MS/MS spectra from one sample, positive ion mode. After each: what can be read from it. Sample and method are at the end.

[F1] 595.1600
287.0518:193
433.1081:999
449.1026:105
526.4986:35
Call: Tentative composition C27H31O15+. The call may need more than this one scan. Much of the strong signal is not assigned to this ion.

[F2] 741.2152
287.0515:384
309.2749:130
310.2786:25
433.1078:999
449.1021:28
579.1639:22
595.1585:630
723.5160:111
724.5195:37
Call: The ion is C33H41O19+.

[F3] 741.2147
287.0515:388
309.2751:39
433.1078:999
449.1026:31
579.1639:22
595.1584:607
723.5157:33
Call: The ion is C33H41O19+.

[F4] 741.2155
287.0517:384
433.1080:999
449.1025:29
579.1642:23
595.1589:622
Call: The ion is C33H41O19+. Much of the strong signal is not assigned to this ion.

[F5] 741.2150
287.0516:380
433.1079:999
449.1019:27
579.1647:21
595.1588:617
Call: The ion is C33H41O19+. Much of the strong signal is not assigned to this ion.

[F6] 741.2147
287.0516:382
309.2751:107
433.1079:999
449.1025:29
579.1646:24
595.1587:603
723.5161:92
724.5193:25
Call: The ion is C33H41O19+. Much of the strong signal is not assigned to this ion.

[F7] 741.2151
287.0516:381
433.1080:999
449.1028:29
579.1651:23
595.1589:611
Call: The ion is C33H41O19+. Much of the strong signal is not assigned to this ion.

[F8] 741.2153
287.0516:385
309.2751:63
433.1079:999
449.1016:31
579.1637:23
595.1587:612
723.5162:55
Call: The ion is C33H41O19+. Much of the strong signal is not assigned to this ion.

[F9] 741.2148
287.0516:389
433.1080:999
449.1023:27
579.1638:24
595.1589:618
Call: The ion is C33H41O19+. Much of the strong signal is not assigned to this ion.

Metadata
Instrument: LTQ Orbitrap
Run details: run type: standard; extract: 75% methanol with 0.1% formic acid; material: polyphenol standard compound
Dataset: MSn study of polyphenol standards
Accession: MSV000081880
